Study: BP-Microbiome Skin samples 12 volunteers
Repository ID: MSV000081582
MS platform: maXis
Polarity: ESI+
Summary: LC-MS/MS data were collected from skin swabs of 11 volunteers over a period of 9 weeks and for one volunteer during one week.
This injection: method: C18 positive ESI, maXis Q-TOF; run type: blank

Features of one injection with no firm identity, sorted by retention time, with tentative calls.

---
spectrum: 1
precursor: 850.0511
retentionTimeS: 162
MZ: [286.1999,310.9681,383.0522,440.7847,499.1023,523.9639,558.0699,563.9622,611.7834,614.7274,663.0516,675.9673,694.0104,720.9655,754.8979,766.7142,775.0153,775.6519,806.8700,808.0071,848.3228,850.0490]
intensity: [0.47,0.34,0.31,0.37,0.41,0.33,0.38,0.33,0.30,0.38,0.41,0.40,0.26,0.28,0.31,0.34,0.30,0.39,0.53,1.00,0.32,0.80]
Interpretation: Precursor loses C3H6 to 808.0071, C2H5NO2 to 775.0153. No formula scored well. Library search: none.

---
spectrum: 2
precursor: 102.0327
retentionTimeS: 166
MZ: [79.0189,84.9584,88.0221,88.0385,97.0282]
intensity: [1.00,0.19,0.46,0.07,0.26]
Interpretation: No formula scored well. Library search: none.

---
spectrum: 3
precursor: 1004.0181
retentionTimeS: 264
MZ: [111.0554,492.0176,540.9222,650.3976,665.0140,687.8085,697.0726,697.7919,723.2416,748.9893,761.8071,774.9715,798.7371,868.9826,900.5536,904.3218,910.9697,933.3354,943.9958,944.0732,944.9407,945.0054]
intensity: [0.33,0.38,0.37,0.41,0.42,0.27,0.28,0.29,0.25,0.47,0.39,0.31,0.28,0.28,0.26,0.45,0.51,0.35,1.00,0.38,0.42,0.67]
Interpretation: Precursor loses C3H9N to 944.9407, C2H4O2 to 943.9958. No formula scored well. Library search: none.

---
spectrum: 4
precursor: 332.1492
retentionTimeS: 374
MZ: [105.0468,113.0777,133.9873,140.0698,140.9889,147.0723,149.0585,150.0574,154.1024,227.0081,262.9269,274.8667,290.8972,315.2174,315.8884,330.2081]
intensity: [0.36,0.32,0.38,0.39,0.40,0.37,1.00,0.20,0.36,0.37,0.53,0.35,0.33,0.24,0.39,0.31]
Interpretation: Best ion formula, uncertain: C18H22NO5+. Much of the strong signal is not assigned to this ion.

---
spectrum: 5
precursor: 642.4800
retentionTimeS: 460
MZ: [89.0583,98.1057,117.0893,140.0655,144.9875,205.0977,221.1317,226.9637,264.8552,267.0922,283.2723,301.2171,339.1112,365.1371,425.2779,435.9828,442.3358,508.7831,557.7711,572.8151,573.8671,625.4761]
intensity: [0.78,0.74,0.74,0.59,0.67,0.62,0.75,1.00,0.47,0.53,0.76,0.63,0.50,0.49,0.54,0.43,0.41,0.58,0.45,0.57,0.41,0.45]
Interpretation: No formula scored well. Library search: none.
